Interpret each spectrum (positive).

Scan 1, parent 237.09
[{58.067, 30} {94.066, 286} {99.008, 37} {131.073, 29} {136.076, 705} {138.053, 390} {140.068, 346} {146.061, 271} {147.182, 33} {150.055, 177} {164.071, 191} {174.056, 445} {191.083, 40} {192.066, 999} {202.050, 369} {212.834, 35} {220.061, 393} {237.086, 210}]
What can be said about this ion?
Reads as calcium adduct ion (CaC7H19NO5+). Observed at 479 s.

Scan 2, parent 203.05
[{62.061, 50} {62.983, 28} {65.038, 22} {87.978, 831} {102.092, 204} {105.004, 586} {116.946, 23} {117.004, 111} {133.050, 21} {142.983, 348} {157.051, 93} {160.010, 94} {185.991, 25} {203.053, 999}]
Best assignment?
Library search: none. Formula: undetermined. Small ions: 62.061 C2H8NO+. Observed at 494 s.

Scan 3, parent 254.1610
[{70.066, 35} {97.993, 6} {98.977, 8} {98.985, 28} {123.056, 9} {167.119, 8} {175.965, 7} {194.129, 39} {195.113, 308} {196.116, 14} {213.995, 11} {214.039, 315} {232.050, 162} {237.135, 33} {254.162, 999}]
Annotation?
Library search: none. Formula: undetermined. Observed at 525 s.

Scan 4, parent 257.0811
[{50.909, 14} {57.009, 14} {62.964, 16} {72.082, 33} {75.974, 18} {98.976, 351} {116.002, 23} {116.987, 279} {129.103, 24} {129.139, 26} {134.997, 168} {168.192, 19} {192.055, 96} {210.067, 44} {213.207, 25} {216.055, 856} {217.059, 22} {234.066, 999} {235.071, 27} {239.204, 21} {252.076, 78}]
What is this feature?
Reads as metal adduct ion. Observed at 542 s.

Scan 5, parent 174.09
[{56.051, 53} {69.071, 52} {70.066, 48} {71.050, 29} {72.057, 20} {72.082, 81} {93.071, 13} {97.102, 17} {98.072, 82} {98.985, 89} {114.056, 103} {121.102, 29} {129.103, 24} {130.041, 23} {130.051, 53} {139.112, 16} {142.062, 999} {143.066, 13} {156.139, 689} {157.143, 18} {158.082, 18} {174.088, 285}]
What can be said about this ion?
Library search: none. Formula: undetermined. Small ions: 114.056 C5H8NO2+, 72.082 C4H10N+, 69.071 C5H9+, 56.051 C3H6N+. Observed at 567 s.

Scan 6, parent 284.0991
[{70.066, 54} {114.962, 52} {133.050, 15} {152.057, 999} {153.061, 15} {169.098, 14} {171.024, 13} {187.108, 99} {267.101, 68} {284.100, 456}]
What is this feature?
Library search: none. Formula: undetermined. Small ions: 70.066 C4H8N+. Observed at 576 s.

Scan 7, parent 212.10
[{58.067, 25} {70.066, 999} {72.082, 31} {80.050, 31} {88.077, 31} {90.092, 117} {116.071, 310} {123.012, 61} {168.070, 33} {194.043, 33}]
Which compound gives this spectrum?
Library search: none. Formula: undetermined. Small ions: 116.071 C5H10NO2+, 90.092 C4H12NO+, 70.066 C4H8N+. Commonly read as 70.066 (proline immonium), though other structures fit. Observed at 593 s.

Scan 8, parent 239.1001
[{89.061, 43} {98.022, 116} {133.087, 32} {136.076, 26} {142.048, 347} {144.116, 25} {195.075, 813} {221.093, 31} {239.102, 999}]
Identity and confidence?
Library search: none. Formula: undetermined. Small ions: 89.061 C4H9O2+. Observed at 605 s.

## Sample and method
Species: Flavobacterium_sp
Acquired on: Q Exactive
Study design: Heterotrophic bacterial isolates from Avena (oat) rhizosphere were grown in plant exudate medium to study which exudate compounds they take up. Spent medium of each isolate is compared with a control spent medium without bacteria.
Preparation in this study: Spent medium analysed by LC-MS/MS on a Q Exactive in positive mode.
Sample: method: Q Exactive, positive mode, LC-MS/MS; material: spent medium; treatment: bacterial isolate incubation in plant exudates; strain: URHB0058
Title: Avena isolates exudates uptake
Keywords: Avena, isolates, exudates, uptake
